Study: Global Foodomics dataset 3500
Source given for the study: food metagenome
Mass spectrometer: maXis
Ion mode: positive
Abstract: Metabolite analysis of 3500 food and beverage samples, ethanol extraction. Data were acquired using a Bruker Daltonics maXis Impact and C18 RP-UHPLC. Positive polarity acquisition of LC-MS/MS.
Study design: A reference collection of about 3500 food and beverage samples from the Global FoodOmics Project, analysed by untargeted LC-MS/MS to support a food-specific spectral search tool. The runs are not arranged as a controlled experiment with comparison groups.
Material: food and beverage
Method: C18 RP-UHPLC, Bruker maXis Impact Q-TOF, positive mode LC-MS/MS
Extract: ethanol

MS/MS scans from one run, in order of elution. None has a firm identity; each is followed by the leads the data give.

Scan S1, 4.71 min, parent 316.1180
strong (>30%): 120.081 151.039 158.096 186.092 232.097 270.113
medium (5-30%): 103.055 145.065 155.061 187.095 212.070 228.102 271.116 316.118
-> Likely calcium adduct ion: CaC11H22N3O5+.

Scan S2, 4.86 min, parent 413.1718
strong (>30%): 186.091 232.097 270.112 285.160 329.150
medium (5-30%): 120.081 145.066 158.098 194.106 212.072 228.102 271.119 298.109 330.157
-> By mass alone: 120.081 C8H10N+. No confident formula. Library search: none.

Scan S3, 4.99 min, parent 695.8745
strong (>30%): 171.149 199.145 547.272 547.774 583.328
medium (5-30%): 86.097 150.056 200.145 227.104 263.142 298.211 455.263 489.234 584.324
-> By mass alone: 86.097 C5H12N+. Commonly read as 86.097 (leucine or isoleucine immonium), though other structures fit. No confident formula. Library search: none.

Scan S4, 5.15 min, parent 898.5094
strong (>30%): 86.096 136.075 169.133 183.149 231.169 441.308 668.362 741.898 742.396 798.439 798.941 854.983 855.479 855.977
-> By mass alone: 169.133 C9H17N2O+, 86.096 C5H12N+. Commonly read as 86.096 (leucine or isoleucine immonium), though other structures fit. No confident formula. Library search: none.

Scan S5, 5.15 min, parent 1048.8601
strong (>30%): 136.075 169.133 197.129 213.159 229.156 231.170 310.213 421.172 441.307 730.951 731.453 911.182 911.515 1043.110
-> By mass alone: 169.133 C9H17N2O+. No confident formula. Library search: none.

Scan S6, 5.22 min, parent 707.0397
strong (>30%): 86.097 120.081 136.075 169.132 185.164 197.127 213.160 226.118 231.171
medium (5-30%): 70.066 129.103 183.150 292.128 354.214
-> By mass alone: 120.081 C8H10N+, 86.097 C5H12N+. Commonly read as 120.081 (phenylalanine immonium), 86.097 (leucine or isoleucine immonium), though other structures fit. No confident formula. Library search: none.

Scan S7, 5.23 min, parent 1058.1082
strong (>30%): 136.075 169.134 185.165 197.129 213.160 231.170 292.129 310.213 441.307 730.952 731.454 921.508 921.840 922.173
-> By mass alone: 169.134 C9H17N2O+, 136.075 C8H10NO+. Commonly read as 136.075 (tyrosine immonium), though other structures fit. No confident formula. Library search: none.

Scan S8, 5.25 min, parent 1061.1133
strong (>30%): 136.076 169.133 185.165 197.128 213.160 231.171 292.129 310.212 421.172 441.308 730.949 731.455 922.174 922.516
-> By mass alone: 169.133 C9H17N2O+, 136.076 C8H10NO+. Commonly read as 136.076 (tyrosine immonium), though other structures fit. No confident formula. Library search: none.
